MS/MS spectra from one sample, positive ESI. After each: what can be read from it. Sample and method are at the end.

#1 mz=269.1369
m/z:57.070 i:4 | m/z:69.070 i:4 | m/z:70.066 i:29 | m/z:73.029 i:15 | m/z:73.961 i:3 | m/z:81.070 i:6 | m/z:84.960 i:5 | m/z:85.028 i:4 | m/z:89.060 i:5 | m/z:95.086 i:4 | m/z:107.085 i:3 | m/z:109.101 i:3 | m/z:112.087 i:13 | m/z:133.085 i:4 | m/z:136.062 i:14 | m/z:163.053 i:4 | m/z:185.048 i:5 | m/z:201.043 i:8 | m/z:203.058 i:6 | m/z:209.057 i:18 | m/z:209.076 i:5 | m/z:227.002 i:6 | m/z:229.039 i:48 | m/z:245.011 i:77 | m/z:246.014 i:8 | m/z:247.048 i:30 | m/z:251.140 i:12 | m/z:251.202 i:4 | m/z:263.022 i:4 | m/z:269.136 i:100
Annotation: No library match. No confident formula. By mass alone: 95.086 C7H11+, 89.060 C4H9O2+, 85.028 C4H5O2+, 81.070 C6H9+, 73.029 C3H5O2+, 70.066 C4H8N+, 69.070 C5H9+, 57.070 C4H9+. It comes off at 84 s.

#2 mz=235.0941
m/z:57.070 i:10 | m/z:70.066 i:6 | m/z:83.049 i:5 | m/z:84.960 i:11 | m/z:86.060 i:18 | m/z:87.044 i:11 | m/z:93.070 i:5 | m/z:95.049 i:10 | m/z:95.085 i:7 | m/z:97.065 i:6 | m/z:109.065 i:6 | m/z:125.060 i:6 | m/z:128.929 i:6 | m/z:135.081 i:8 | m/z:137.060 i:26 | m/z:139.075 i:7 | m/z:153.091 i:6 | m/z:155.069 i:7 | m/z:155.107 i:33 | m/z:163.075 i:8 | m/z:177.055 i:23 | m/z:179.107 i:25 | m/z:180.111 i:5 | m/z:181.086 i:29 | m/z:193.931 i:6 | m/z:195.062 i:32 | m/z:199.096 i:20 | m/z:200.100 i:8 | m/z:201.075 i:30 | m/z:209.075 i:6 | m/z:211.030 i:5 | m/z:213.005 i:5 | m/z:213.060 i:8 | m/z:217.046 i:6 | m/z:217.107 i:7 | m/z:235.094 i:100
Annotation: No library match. No confident formula. By mass alone: 95.085 C7H11+, 93.070 C7H9+, 87.044 C4H7O2+, 86.060 C4H8NO+, 70.066 C4H8N+, 57.070 C4H9+. It comes off at 83 s.

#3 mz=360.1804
m/z:70.065 i:3 | m/z:73.029 i:3 | m/z:90.074 i:2 | m/z:95.086 i:3 | m/z:102.091 i:5 | m/z:105.034 i:39 id:C7H5O+ | m/z:149.060 i:20 id:C9H9O2+ | m/z:163.075 i:100 id:C10H11O2+ | m/z:164.079 i:4 | m/z:218.869 i:2
Annotation: Tentatively Di(propylene glycol) dibenzoate, CC(COCC(C)OC(=O)c1ccccc1)OC(=O)c1ccccc1 (C20H22O5, [M+NH4]+). Class: Benzene and substituted derivatives. Confidence 0.61. It comes off at 78 s.
Candidates for C20H22O5 [M+NH4]+, with the chance of each: Di(propylene glycol) dibenzoate, CC(COCC(C)OC(=O)c1ccccc1)OC(=O)c1ccccc1 (61%) | 2-(2-benzoyloxypropoxy)propyl benzoate, CC(COC(=O)c1ccccc1)OCC(C)OC(=O)c1ccccc1 (14%) | 2-(1-benzoyloxypropan-2-yloxy)propyl benzoate, CC(COC(=O)c1ccccc1)OC(C)COC(=O)c1ccccc1 (6%) | 3-(3-benzoyloxypropoxy)propyl benzoate, O=C(OCCCOCCCOC(=O)c1ccccc1)c1ccccc1 (4%) | not listed (15%)

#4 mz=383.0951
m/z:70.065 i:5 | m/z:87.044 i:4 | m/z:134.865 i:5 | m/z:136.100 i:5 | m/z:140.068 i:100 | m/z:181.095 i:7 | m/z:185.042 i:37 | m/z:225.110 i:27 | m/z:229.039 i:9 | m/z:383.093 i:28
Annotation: Best ion formula, uncertain: C15H20NaO10+. This scan alone may not settle the call. It comes off at 83 s.

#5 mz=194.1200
m/z:58.066 i:15 id:C3H8N+ | m/z:59.050 i:2 | m/z:73.029 i:1 | m/z:81.070 i:1 | m/z:87.044 i:5 id:C4H7O2+ | m/z:89.060 i:57 | m/z:91.054 i:2 | m/z:93.070 i:2 id:C7H9+ | m/z:95.049 i:2 | m/z:95.086 i:3 id:C7H11+ (C4H5NO2 lost) | m/z:105.070 i:1 | m/z:107.049 i:4 id:C7H7O+ (C4H9NO lost) | m/z:107.070 i:3 | m/z:107.086 i:3 id:C8H11+ (C3H5NO2 lost) | m/z:109.065 i:1 | m/z:121.101 i:1 | m/z:123.080 i:1 | m/z:131.001 i:2 | m/z:131.085 i:1 | m/z:133.065 i:1 | m/z:133.086 i:13 | m/z:135.044 i:46 id:C8H7O2+ (C3H9N lost) | m/z:135.080 i:3 id:C9H11O+ (C2H5NO lost) | m/z:136.048 i:4 | m/z:138.066 i:3 | m/z:149.012 i:3 | m/z:149.059 i:3 id:C9H9O2+ (C2H7N lost) | m/z:149.096 i:2 id:C10H13O+ (CH3NO lost) | m/z:151.096 i:2 | m/z:167.070 i:1 | m/z:170.973 i:4 | m/z:177.007 i:2 | m/z:177.090 i:2 | m/z:177.112 i:1 | m/z:177.164 i:1 | m/z:194.117 i:100 id:C11H16NO2+ precursor
Annotation: Likely formula C11H15NO2 ([M+H]+, ion C11H16NO2+). Confidence 0.87. It comes off at 79 s.

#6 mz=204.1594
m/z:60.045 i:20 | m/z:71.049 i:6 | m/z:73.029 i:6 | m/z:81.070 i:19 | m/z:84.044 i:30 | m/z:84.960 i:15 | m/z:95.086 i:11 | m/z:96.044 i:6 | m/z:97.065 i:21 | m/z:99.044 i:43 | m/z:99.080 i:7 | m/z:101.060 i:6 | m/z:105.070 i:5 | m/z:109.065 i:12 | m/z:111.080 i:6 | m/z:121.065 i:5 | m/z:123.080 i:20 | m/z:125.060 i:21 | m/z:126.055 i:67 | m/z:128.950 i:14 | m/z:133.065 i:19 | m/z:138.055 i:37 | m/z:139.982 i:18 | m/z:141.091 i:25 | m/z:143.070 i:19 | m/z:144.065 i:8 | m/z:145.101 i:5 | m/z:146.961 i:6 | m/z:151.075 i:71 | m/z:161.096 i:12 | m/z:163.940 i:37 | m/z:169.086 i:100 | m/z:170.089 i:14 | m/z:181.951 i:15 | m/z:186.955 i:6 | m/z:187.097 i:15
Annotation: Best ion formula, uncertain: C10H22NO3+. Some main peaks are unassigned, so the spectrum may be mixed. It comes off at 78 s.

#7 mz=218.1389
m/z:59.050 i:6 id:C3H7O+ | m/z:61.040 i:10 | m/z:69.070 i:6 id:C5H9+ | m/z:71.049 i:7 id:C4H7O+ | m/z:83.049 i:9 id:C5H7O+ | m/z:85.028 i:8 id:C4H5O2+ | m/z:86.060 i:7 | m/z:87.044 i:100 id:C4H7O2+ | m/z:91.054 i:6 id:C7H7+ | m/z:93.070 i:9 id:C7H9+ | m/z:95.085 i:9 id:C7H11+ | m/z:97.065 i:19 id:C6H9O+ | m/z:99.044 i:8 id:C5H7O2+ | m/z:101.060 i:9 id:C5H9O2+ | m/z:105.034 i:9 id:C7H5O+ | m/z:111.044 i:23 id:C6H7O2+ | m/z:111.081 i:6 id:C7H11O+ | m/z:119.085 i:8 id:C9H11+ (CH9NO4 lost) | m/z:123.081 i:20 id:C8H11O+ (C2H9NO3 lost) | m/z:125.060 i:10 id:C7H9O2+ (C3H11NO2 lost) | m/z:125.096 i:6 id:C8H13O+ (C2H7NO3 lost) | m/z:127.075 i:6 id:C7H11O2+ (C3H9NO2 lost) | m/z:137.060 i:21 id:C8H9O2+ (C2H11NO2 lost) | m/z:139.075 i:23 id:C8H11O2+ (C2H9NO2 lost) | m/z:141.091 i:8 id:C8H13O2+ (C2H7NO2 lost) | m/z:149.012 i:22 | m/z:153.091 i:5 id:C9H13O2+ (CH7NO2 lost) | m/z:155.070 i:31 id:C8H11O3+ (C2H9NO lost) | m/z:165.091 i:18 id:C10H13O2+ (2 H2O + NH3 lost) | m/z:172.952 i:20 | m/z:173.081 i:23 id:C8H13O4+ (C2H7N lost) | m/z:177.007 i:19 | m/z:182.090 i:6 | m/z:183.102 i:25 id:C10H15O3+ (H2O + NH3 lost) | m/z:194.944 i:36 | m/z:199.096 i:6
Annotation: Likely formula C10H16O4 ([M+NH4]+, ion C10H20NO4+). Confidence 0.90. It comes off at 79 s.

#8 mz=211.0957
m/z:87.044 i:3 | m/z:89.060 i:2 | m/z:95.049 i:2 | m/z:95.085 i:1 | m/z:96.044 i:3 | m/z:99.044 i:2 | m/z:105.033 i:57 id:C7H5O+ | m/z:106.037 i:5 | m/z:109.065 i:2 | m/z:123.044 i:1 | m/z:123.080 i:1 | m/z:149.060 i:100 id:C9H9O2+ (C2H6O2 lost) | m/z:150.063 i:11 | m/z:151.039 i:1 | m/z:151.074 i:4 | m/z:165.091 i:1 | m/z:175.097 i:1 | m/z:193.122 i:1 | m/z:195.123 i:1 | m/z:211.095 i:5 id:C11H15O4+ precursor
Annotation: [M+H]+ of C11H14O4; a weak lead is 2-(2-Hydroxyethoxy)ethyl benzoate, O=C(OCCOCCO)c1ccccc1 or something close to it. Class: Benzene and substituted derivatives. Confidence 0.52. It comes off at 82 s.
Candidates for C11H14O4 [M+H]+, with the chance of each: 2-(2-Hydroxyethoxy)ethyl benzoate, O=C(OCCOCCO)c1ccccc1 (44%) | not listed (56%)

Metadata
Source: Homo sapiens
Mass spectrometer: Q Exactive
Study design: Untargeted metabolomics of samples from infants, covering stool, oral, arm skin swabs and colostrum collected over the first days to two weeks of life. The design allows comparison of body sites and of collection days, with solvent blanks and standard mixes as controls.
Material: oral cavity swab
Time: day 6
Extract: ethanol-water (9:1)
Method: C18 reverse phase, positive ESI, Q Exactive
